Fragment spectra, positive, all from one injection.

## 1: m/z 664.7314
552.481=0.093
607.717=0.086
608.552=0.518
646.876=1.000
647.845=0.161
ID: Likely inorganic or metal-containing ion. Observed at 73.6 min.

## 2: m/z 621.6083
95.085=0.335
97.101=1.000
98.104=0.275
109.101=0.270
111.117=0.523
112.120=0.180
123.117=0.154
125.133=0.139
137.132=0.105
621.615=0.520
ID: Fragments with one fitting formula: 137.132 C10H17+, 125.133 C9H17+, 123.117 C9H15+, 111.117 C8H15+, 109.101 C8H13+, 97.101 C7H13+, 95.085 C7H11+. Tentative formulas, best first: C43H77N2+ 0.08. Observed at 73.6 min.

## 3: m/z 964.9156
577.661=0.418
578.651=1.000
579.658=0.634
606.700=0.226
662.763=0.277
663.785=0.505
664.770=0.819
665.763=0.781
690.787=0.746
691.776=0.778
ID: Tentative composition C61H120NO6+. The selected precursor is its M+2 isotope peak. Observed at 73.7 min.

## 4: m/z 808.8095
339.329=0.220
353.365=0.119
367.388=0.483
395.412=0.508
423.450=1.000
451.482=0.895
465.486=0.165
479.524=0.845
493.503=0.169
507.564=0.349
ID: Tentative composition C52H106NO4+. This scan alone may not settle the call. Much of the strong signal is not assigned to this ion. Observed at 73.8 min.

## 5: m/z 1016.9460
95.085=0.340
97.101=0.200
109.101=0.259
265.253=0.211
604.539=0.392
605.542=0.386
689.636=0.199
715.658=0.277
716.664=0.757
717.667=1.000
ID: Tentative composition C65H124NO6+. The selected precursor is its M+2 isotope peak. Observed at 73.8 min.

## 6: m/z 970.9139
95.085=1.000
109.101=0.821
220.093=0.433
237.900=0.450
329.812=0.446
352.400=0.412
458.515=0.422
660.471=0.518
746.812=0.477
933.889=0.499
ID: Tentative composition C63H120NO5+. This scan alone may not settle the call. Observed at 73.8 min.

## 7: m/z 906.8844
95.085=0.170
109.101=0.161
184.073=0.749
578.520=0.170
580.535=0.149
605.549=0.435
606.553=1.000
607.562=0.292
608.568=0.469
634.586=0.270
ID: Fragments with one fitting formula: 109.101 C8H13+, 95.085 C7H11+. Observed at 73.9 min.

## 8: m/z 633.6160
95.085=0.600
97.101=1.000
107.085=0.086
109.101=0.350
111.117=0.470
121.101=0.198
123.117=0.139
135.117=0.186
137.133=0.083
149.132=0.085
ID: Tentative formulas, best first: C42H81O3+ 0.84. The first would be C42H80O3 as [M+H]+. If C42H81O3+: fragments: 149.132 C11H17+, 137.133 C10H17+, 135.117 C10H15+, 123.117 C9H15+, 121.101 C9H13+, 111.117 C8H15+, 109.101 C8H13+, 107.085 C8H11+, 97.101 C7H13+, 95.085 C7H11+. Observed at 73.9 min.

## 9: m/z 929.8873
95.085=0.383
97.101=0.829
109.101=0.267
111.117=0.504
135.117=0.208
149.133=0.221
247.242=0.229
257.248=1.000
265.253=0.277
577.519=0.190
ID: Ion C61H117O5+, likely [M+H]+ of C61H116O5; structure open. Observed at 74.1 min.
Peaks: 95.085: C7H11+ | 97.101: C7H13+ | 109.101: C8H13+ | 111.117: C8H15+ | 135.117: C10H15+ | 149.133: C11H17+ | 247.242: C18H31+ | 257.248: C16H33O2+ | 265.253: C18H33O+ | 577.519: C37H69O4+

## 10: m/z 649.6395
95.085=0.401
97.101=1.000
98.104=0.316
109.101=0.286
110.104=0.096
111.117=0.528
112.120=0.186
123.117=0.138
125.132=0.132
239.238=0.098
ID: Fragments with one fitting formula: 125.132 C9H17+, 123.117 C9H15+, 111.117 C8H15+, 109.101 C8H13+, 97.101 C7H13+, 95.085 C7H11+. Observed at 74.2 min.

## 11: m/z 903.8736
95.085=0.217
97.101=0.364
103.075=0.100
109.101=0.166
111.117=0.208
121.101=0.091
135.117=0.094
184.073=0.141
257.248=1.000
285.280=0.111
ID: Tentative composition C59H115O5+. Observed at 74.2 min.
Peaks: 95.085: C7H11+ | 97.101: C7H13+ | 103.075: C5H11O2+ | 109.101: C8H13+ | 111.117: C8H15+ | 121.101: C9H13+ | 135.117: C10H15+ | 184.073: C9H12O4+• | 257.248: C16H33O2+ | 285.280: C18H37O2+

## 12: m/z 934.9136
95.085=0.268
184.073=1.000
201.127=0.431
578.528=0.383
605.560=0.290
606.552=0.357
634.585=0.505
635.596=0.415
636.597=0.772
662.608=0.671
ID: Fragments with one fitting formula: 95.085 C7H11+. Observed at 74.4 min.

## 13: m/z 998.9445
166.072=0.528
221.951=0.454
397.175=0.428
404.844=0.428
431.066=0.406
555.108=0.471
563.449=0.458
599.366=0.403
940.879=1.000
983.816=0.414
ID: Tentative composition C65H124NO5+. This scan alone may not settle the call. Observed at 74.5 min.

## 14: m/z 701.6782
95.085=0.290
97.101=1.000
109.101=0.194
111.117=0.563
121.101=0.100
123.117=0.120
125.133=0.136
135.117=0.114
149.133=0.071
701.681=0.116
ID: Tentative formulas, best first: C47H89O3+ 0.90. The first would be C47H88O3 as [M+H]+. If C47H89O3+: peaks explained: 149.133 C11H17+, 135.117 C10H15+, 125.133 C9H17+, 123.117 C9H15+, 121.101 C9H13+, 111.117 C8H15+, 109.101 C8H13+, 97.101 C7H13+, 95.085 C7H11+. Observed at 74.7 min.

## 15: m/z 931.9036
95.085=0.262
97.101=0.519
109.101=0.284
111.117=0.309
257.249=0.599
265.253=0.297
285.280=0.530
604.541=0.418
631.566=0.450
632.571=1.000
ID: Tentative composition C61H119O5+. This scan alone may not settle the call. Observed at 74.9 min.
Peaks: 95.085: C7H11+ | 97.101: C7H13+ | 109.101: C8H13+ | 111.117: C8H15+ | 257.249: C16H33O2+ | 265.253: C18H33O+ | 285.280: C18H37O2+ | 604.541: C39H72O4+•

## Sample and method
Organism or sample type: Homo sapiens
MS platform: LTQ Orbitrap Velos
Treatment: MERS-CoV expressing RFP infection
Time: 3 hours
Method: lipidomics, positive mode
Material: Calu-3 2B4 cells
Data set: Human Calu-3 cell lipidome response to an icMERS coronavirus
Tags: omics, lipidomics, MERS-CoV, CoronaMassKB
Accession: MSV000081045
